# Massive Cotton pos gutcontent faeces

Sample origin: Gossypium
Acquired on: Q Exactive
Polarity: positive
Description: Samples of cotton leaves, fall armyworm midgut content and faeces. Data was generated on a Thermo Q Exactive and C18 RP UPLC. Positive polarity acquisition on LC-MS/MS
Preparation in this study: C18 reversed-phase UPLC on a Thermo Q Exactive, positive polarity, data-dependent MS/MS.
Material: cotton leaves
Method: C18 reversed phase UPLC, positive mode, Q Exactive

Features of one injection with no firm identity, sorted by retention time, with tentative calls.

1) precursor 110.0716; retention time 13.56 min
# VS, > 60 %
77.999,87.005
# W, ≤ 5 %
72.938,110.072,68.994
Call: Best ion formula, uncertain: C5H8N3+. This spectrum alone may not be enough to confirm it. Much of the strong signal is not assigned to this ion.

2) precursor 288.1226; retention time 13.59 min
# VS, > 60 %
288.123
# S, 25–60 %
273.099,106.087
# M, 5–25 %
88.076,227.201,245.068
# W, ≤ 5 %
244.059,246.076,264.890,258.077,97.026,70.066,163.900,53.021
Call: By mass alone: 106.087 C4H12NO2+, 88.076 C4H10NO+.

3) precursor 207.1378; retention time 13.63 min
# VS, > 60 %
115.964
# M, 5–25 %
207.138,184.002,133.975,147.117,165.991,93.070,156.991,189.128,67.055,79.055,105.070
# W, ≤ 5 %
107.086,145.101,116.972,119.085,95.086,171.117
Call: Best ion formula, uncertain: C13H19O2+. Much of the strong signal is not assigned to this ion.

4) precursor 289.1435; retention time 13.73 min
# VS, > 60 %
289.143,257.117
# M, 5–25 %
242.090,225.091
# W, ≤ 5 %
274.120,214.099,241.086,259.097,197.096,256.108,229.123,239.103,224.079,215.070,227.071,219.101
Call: Best ion formula, uncertain: C17H21O4+.

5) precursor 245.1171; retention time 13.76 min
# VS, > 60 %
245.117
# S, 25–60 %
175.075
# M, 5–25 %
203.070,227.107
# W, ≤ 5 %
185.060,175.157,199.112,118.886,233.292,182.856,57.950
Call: Ion C15H17O3+, likely [M+H]+ of C15H16O3; structure open. (p = 0.88).
Peak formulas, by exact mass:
- 175.075: C11H11O2+ loss of C4H6O
- 185.060: C12H9O2+ loss of C3H8O
- 199.112: C14H15O+ loss of CH2O2
- 203.070: C12H11O3+ loss of C3H6
- 227.107: C15H15O2+ loss of H2O
- 245.117: C15H17O3+ (precursor)

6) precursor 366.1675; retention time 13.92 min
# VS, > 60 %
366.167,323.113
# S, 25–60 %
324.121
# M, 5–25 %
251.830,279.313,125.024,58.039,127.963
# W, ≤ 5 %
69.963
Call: Best ion formula, uncertain: C20H25NNaO4+.

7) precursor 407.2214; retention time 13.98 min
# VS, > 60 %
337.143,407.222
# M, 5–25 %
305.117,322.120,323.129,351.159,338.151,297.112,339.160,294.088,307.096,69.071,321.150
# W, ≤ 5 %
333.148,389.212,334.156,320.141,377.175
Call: Ion formula C26H31O4+; adduct and structure open.

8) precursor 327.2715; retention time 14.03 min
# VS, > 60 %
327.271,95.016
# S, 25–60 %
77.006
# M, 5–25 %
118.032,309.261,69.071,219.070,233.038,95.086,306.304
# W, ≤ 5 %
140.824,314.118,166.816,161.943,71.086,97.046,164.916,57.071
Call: By mass alone: 95.086 C7H11+, 71.086 C5H11+, 69.071 C5H9+.

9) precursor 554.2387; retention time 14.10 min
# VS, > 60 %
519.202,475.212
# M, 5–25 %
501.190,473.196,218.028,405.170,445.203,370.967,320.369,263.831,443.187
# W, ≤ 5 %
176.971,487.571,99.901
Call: Best ion formula, uncertain: C30H36NO9+. (p = 0.61).
Peak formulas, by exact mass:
- 405.170: C25H25O5+ loss of C5H11NO4
- 443.187: C28H27O5+ loss of C2H9NO4
- 445.203: C28H29O5+ loss of C2H7NO4
- 473.196: C29H29O6+ loss of CH7NO3
- 475.212: C29H31O6+ loss of CH5NO3
- 519.202: C30H31O8+ loss of H2O + NH3

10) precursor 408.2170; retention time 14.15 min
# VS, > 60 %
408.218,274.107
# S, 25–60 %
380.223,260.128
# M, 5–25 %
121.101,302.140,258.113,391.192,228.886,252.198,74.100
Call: Ion C25H30NO4+, likely [M+H]+ of C25H29NO4; structure open. (p = 0.70).
Peak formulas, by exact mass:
- 121.101: C9H13+
- 258.113: C15H16NO3+ loss of C10H14O
- 260.128: C15H18NO3+ loss of C10H12O
- 302.140: C17H20NO4+ loss of C8H10
- 380.223: C24H30NO3+ loss of CO
- 391.192: C25H27O4+ loss of NH3
- 408.218: C25H30NO4+ (precursor)

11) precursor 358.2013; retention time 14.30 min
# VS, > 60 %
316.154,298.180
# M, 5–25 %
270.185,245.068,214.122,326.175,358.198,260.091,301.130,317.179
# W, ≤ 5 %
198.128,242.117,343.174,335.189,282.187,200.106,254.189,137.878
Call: Best ion formula, uncertain: C21H28NO4+. (p = 0.81).
Peak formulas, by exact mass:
- 198.128: C14H16N+ loss of C7H12O4
- 245.068: C13H11NO4+•
- 270.185: C18H24NO+ loss of C3H4O3
- 316.154: C18H22NO4+ loss of C3H6

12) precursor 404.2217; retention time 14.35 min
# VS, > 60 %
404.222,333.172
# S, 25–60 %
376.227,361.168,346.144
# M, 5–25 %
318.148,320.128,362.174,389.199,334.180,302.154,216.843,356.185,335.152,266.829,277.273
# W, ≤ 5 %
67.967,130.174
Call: Best ion formula, uncertain: C26H30NO3+.

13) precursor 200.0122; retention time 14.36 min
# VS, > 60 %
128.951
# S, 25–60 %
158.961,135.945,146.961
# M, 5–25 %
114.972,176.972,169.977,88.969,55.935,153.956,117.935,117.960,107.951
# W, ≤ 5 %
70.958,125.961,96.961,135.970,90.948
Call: Reads as inorganic or metal-containing ion. (p = 0.80)

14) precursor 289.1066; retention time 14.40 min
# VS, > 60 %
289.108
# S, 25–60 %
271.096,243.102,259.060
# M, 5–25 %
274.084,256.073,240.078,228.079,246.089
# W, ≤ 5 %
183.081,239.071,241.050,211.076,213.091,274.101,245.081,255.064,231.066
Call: Ion C16H17O5+, likely [M+H]+ of C16H16O5; structure open.

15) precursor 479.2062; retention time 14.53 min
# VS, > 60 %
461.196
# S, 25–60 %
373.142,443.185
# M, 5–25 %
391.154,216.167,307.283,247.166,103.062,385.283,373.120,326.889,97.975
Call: Best ion formula, uncertain: C28H31O7+.

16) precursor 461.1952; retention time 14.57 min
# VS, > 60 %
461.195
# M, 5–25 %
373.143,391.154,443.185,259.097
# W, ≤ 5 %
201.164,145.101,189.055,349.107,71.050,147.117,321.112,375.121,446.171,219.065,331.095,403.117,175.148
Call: By mass alone: 147.117 C11H15+, 145.101 C11H13+, 71.050 C4H7O+.

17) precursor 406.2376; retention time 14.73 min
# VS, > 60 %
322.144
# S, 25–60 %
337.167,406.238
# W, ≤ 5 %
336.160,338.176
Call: Ion formula C26H32NO3+; adduct and structure open.

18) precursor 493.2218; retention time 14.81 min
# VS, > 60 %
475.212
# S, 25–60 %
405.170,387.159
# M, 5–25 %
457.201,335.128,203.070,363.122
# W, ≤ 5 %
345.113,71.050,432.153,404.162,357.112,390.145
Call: Best ion formula, uncertain: C29H33O7+. (p = 0.58).
Peak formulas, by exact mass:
- 203.070: C12H11O3+
- 335.128: C21H19O4+ loss of C8H14O3
- 387.159: C25H23O4+ loss of C4H10O3
- 405.170: C25H25O5+ loss of C4H8O2
- 457.201: C29H29O5+ loss of 2 H2O
- 475.212: C29H31O6+ loss of H2O

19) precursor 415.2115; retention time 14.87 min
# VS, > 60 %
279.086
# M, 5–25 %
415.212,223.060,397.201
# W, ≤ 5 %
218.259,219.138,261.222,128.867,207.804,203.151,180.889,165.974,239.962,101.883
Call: Best ion formula, uncertain: C24H31O6+. (p = 0.89).
Peak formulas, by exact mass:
- 219.138: C14H19O2+ loss of C10H12O4
- 223.060: C11H11O5+ loss of C13H20O
- 279.086: C14H15O6+ loss of C10H16
- 397.201: C24H29O5+ loss of H2O
- 415.212: C24H31O6+ (precursor)

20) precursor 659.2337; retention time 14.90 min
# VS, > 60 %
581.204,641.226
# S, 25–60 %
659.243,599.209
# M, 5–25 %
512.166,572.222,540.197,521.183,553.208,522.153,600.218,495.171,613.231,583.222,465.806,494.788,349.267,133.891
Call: [M+H]+ of C34H34N4O10; best candidate, uncertain: Cc1c(CCC(=O)O)c2cc3[nH]c(cc4nc(cc5nc(cc1[nH]2)C(=O)C5(C)CC(=O)O)C(=O)C4(C)CC(=O)O)c(C)c3CCC(=O)O. Class: Tetrapyrroles and derivatives. (p = 0.69).
Peak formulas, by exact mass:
- 495.171: C33H23N2O3+ loss of CH12N2O7
- 522.153: C26H24N3O9+ loss of C8H11NO
- 581.204: C32H29N4O7+ loss of C2H6O3
- 613.231: C33H33N4O8+ loss of CH2O2
- 641.226: C34H33N4O9+ loss of H2O
- 659.243: C34H35N4O10+ (precursor)
Ranked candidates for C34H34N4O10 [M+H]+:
- Cc1c(CCC(=O)O)c2cc3[nH]c(cc4nc(cc5nc(cc1[nH]2)C(=O)C5(C)CC(=O)O)C(=O)C4(C)CC(=O)O)c(C)c3CCC(=O)O: 0.69
- something else: 0.31

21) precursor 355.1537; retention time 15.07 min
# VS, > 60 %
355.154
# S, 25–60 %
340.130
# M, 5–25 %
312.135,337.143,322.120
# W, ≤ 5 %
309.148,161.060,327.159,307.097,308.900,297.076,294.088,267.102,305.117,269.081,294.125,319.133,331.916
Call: Ion C21H23O5+, likely [M+H]+ of C21H22O5; structure open.

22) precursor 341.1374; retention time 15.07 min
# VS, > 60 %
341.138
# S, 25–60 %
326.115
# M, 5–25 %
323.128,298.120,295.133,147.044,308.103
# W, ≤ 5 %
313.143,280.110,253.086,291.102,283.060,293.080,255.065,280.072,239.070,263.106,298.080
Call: Best ion formula, uncertain: C20H21O5+.

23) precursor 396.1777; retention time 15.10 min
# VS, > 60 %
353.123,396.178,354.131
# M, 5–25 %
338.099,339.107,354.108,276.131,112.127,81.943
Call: Best ion formula, uncertain: C27H26NS+. (p = 0.57).
Peak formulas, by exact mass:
- 353.123: C24H19NS+•
- 354.131: C24H20NS+ loss of C3H6
- 396.178: C27H26NS+ (precursor)
Ranked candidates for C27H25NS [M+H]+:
- Cc1cc(C)cc(-c2cc(CC(C)C)c3cc4c(cc3n2)sc2ccccc24)c1: 0.42
- something else: 0.58

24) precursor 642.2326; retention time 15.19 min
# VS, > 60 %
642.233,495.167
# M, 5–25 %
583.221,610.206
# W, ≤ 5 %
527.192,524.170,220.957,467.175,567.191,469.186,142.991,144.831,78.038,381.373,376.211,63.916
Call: Tentative formulas, best first: C28H40N3O12S+ (score 0.10, explains 80%).

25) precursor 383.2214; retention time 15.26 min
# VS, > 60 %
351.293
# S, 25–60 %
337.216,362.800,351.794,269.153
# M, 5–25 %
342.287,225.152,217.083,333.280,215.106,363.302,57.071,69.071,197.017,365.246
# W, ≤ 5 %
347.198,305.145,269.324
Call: Neutral losses: CH2O2 to 337.216. By mass alone: 57.071 C4H9+.
